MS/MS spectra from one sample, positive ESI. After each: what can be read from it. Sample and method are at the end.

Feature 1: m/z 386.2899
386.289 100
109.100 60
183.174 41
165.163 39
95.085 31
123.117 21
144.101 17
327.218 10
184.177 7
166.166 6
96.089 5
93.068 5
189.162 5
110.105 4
Peaks explained: 183.174 C12H23O+, 165.163 C12H21+, 144.101 C7H14NO2+, 123.117 C9H15+, 109.100 C8H13+, 95.085 C7H11+. C21H40NO5+; most likely C21H39NO5 as [M+H]+. No structure assigned. (p = 0.82). RT = 437 s

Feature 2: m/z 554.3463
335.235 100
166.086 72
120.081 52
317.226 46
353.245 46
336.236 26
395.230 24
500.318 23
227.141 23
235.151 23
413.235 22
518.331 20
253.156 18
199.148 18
C33H48NO6+; most likely C33H47NO6 as [M+H]+. No structure assigned. Class: Steroids and steroid derivatives. (p = 0.83). RT = 437 s.
Ranked candidates for C33H47NO6 [M+H]+: CC(CCC(=O)NC(Cc1ccccc1)C(=O)O)C1CCC2C3C(=O)CC4CC(O)CCC4(C)C3CC(O)C12C (in silico) (0.20) | none of these (0.80)

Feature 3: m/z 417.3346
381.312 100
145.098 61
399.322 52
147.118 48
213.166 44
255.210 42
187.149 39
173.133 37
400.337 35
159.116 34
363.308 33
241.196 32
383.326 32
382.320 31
Assigned ions: 381.312 C27H41O+, 255.210 C19H27+, 187.149 C14H19+, 173.133 C13H17+, 159.116 C12H15+. Composition C27H45O3+; not identified further. RT = 437 s

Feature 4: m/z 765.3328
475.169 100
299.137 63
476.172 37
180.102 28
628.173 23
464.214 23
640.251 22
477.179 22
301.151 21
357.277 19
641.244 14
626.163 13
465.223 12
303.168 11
Main product ions: 357.277 C24H37O2+, 303.168 C17H23N2O3+, 299.137 C17H19N2O3+, 180.102 C10H14NO2+. C39H49N4O12+; most likely C39H48N4O12 as [M+H]+. No structure assigned. Class: Tetrapyrroles and derivatives. (p = 0.70). RT = 439 s

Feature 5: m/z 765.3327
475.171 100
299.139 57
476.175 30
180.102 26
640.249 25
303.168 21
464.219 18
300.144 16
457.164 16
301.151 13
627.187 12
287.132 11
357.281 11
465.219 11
Main product ions: 457.164 C28H25O6+, 303.168 C17H23N2O3+, 299.139 C17H19N2O3+, 180.102 C10H14NO2+. C39H49N4O12+; most likely C39H48N4O12 as [M+H]+. No structure assigned. Class: Tetrapyrroles and derivatives. (p = 0.70). RT = 443 s

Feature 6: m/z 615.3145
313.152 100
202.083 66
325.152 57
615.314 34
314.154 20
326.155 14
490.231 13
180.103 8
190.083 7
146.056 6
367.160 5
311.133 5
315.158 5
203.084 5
Fragments: 190.083 C9H13NNaO2+, 146.056 C4H8N3O3+. Likely Urobilinogen, CCC1=C(C)C(Cc2[nH]c(Cc3[nH]c(CC4NC(=O)C(C)=C4CC)c(C)c3CCC(=O)O)c(CCC(=O)O)c2C)NC1=O (C33H44N4O6, [M+Na]+). Class: Tetrapyrroles and derivatives. (p = 0.71). RT = 444 s.
Ranked candidates for C33H44N4O6 [M+Na]+: Urobilinogen, CCC1=C(C)C(Cc2[nH]c(Cc3[nH]c(CC4NC(=O)C(C)=C4CC)c(C)c3CCC(=O)O)c(CCC(=O)O)c2C)NC1=O (0.71) | CCC1=C(C)C(Cc2[nH]c(Cc3[nH]c(CC4NC(=O)C(CC)=C4C)c(C)c3CCC(=O)O)c(CCC(=O)O)c2C)NC1=O (0.08) | none of these (0.21)

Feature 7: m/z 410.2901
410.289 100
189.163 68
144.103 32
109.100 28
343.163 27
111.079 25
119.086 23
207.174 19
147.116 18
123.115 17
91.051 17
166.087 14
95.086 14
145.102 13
Best ion formula, uncertain: C23H40NO5+. (p = 0.80). RT = 447 s

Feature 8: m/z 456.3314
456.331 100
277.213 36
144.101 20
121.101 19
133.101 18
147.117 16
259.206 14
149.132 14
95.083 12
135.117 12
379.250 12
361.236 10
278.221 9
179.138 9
Main product ions: 144.101 C7H14NO2+, 133.101 C10H13+, 121.101 C9H13+. Best ion formula, uncertain: C25H46NO6+. RT = 450 s

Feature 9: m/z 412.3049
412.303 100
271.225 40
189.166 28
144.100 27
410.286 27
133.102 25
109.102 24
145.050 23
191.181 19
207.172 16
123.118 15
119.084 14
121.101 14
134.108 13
Best ion formula, uncertain: C23H42NO5+. A better scan would help confirm this. RT = 452 s

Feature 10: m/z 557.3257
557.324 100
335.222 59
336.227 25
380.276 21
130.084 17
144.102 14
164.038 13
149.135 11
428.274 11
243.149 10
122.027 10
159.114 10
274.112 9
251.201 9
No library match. No confident formula. RT = 455 s

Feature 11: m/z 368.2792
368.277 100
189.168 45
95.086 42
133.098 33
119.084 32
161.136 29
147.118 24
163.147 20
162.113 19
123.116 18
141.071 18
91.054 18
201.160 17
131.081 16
Composition C21H38NO4+; not identified further. RT = 455 s

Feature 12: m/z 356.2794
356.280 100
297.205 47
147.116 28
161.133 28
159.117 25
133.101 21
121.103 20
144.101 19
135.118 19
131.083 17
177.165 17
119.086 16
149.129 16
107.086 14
Assigned ions: 297.205 C17H29O4+, 147.116 C11H15+. Composition C20H38NO4+; not identified further. RT = 456 s

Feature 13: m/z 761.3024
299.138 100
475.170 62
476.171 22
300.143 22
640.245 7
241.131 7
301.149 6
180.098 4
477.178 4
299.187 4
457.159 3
Peaks explained: 640.245 C32H38N3O11+, 475.170 C23H27N2O9+, 299.138 C17H19N2O3+, 241.131 C15H17N2O+. [M+H]+ of C39H44N4O12; a weak lead is Bilirubin glucuronide, C=CC1=C(C)C(=Cc2[nH]c(Cc3[nH]c(C=C4NC(=O)C(C)=C4C=C)c(C)c3CCC(=O)O)c(CCC(=O)OC3OC(C(=O)O)C(O)C(O)C3O)c2C)NC1=O or something close to it. Class: Tetrapyrroles and derivatives. (p = 0.52). RT = 458 s.
Ranked candidates for C39H44N4O12 [M+H]+: Bilirubin glucuronide, C=CC1=C(C)C(=Cc2[nH]c(Cc3[nH]c(C=C4NC(=O)C(C)=C4C=C)c(C)c3CCC(=O)O)c(CCC(=O)OC3OC(C(=O)O)C(O)C(O)C3O)c2C)NC1=O (0.23) | mono(glucosyluronic acid)bilirubin, C=CC1=C(C)C(=Cc2[nH]c(Cc3[nH]c(C=C4NC(=O)C(C)=C4C=C)c(C)c3CCC(=O)OC3OC(C(=O)O)C(O)C(O)C3O)c(CCC(=O)O)c2C)NC1=O (0.21) | C=CC1=C(C)C(=Cc2[nH]c(Cc3[nH]c(C=C4NC(=O)C(C)=C4C=C)c(C)c3CCC(=O)O)c(CCC(=O)OC3C(O)C(O)OC(C(=O)O)C3O)c2C)NC1=O (0.03) | C=CC1=C(C)C(=Cc2[nH]c(Cc3[nH]c(C=C4NC(=O)C(C)=C4C=C)c(C)c3CCC(=O)O)c(CCC(=O)OC3C(O)OC(C(=O)O)C(O)C3O)c2C)NC1=O (0.03) | none of these (0.50)

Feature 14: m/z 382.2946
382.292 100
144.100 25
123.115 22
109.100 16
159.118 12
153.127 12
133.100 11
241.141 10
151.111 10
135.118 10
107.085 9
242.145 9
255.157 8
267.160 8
Best ion formula, uncertain: C22H40NO4+. RT = 461 s

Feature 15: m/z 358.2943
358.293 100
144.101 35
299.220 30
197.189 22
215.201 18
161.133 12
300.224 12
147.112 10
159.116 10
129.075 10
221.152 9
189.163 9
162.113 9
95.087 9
Composition C20H40NO4+; not identified further. RT = 478 s

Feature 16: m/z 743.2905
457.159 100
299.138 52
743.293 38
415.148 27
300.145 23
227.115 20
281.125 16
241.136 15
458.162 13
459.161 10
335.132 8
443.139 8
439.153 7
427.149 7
Best ion formula, uncertain: C39H43N4O11+. Class: Tetrapyrroles and derivatives. (p = 0.57). RT = 479 s

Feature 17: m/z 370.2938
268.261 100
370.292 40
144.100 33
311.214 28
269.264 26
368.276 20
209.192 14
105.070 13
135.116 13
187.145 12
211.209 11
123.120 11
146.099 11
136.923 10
Best ion formula, uncertain: C21H40NO4+. (p = 0.87). RT = 481 s

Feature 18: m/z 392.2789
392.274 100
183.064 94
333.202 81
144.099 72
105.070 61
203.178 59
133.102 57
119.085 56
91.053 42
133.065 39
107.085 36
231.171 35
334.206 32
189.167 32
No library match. No confident formula. By mass alone: 119.085 C9H11+, 107.085 C8H11+, 105.070 C8H9+. RT = 490 s

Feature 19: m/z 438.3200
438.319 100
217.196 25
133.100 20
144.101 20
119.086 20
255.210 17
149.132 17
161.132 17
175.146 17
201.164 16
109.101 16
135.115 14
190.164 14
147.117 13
Best ion formula, uncertain: C25H44NO5+. (p = 0.79). RT = 490 s

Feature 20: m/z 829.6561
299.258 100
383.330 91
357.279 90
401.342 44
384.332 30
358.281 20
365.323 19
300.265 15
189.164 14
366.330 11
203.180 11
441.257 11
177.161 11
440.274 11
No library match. No confident formula. RT = 496 s

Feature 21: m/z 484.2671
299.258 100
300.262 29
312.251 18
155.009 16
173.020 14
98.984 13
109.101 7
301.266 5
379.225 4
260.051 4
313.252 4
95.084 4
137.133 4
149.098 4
Fragment formulas: 312.251 C18H34NO3+, 299.258 C18H35O3+, 173.020 C3H10O6P+, 155.009 C3H8O5P+, 109.101 C8H13+, 98.984 H4O4P+. Likely the lipid LPS 15:0 (C21H42NO9P, [M+H]+). (p = 0.71). RT = 502 s

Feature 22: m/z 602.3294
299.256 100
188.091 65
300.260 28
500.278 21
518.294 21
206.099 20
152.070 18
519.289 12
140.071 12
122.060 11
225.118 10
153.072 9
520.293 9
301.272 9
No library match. No confident formula. By mass alone: 140.071 C7H10NO2+, 122.060 C7H8NO+. RT = 503 s

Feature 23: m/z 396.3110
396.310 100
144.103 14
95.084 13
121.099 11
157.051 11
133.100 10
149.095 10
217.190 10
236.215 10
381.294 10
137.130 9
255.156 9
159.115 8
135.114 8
Fragments: 144.103 C7H14NO2+, 95.084 C7H11+. Best ion formula, uncertain: C23H42NO4+. RT = 504 s

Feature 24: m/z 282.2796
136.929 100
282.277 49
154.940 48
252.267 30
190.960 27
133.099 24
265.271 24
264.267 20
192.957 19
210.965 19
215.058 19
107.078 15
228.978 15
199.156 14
Best ion formula, uncertain: C18H36NO+. A better scan would help confirm this. Some main peaks are unassigned, so the spectrum may be mixed. RT = 506 s

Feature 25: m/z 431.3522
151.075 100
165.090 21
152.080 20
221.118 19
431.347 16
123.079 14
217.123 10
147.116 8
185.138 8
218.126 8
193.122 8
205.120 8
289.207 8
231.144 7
Main product ions: 221.118 C13H17O3+, 165.090 C10H13O2+, 151.075 C9H11O2+. Best ion formula, uncertain: C28H47O3+. (p = 0.76). RT = 519 s

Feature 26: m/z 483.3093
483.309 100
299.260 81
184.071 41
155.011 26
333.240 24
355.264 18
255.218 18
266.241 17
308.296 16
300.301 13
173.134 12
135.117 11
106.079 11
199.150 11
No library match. No confident formula. By mass alone: 135.117 C10H15+. RT = 522 s

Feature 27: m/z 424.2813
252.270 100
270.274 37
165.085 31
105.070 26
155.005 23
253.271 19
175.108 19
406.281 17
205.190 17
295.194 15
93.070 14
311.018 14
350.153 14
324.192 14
Composition C20H43NO6P+; not identified further. A better scan would help confirm this. RT = 525 s

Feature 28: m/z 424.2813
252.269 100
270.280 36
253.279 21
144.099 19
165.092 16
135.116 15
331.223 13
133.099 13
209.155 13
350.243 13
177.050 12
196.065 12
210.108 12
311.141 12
Composition C20H43NO6P+; not identified further. A better scan would help confirm this. RT = 526 s

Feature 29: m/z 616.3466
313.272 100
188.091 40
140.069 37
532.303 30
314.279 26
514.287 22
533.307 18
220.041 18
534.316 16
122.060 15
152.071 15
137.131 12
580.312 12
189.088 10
C27H55NO12P+; most likely C27H54NO12P as [M+H]+. No structure assigned. Class: Glycerophospholipids. A better scan would help confirm this. (p = 0.76). RT = 529 s.
Ranked candidates for C27H54NO12P [M+H]+: CCCCCCCCCCCCCCCC(=O)OCC(O)COP(=O)(O)OCCNCC1(O)OCC(O)C(O)C1O (0.28) | CCCCCCCCCCCCCCCC(=O)OC(CO)COP(=O)(O)OCCNCC1(O)OCC(O)C(O)C1O (0.09) | none of these (0.63)

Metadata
The study covers: Homo sapiens, Rattus norvegicus
Instrument: maXis
Preparation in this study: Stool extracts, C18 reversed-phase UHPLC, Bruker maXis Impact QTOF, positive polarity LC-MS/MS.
Sample metadata: material: stool; method: C18 RP-UHPLC, positive mode, Bruker maXis Impact
Project: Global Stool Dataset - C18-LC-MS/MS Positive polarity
